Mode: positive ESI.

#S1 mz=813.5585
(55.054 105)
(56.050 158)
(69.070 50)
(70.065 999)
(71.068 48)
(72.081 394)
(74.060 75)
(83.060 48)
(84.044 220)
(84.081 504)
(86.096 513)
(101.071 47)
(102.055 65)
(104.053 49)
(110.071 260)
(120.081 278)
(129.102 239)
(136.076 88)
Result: Fragments with one fitting formula: 110.071 C5H8N3+, 102.055 C4H8NO2+, 86.096 C5H12N+, 84.081 C5H10N+, 84.044 C4H6NO+, 74.060 C3H8NO+, 72.081 C4H10N+, 70.065 C4H8N+, 69.070 C5H9+, 56.050 C3H6N+, 55.054 C4H7+. Possible markers: 110.071 (histidine immonium), 86.096 (leucine or isoleucine immonium), 84.081 (lysine or pipecolate immonium). tR 5.1 min.

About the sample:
Organism or sample type: Mus musculus
Mass spectrometer: Q Exactive
Run details: material: liver; extract: 70% methanol
Project: BAAT knockout mouse metabolome
Tags: Mouse, bile acid, BAAT
Repository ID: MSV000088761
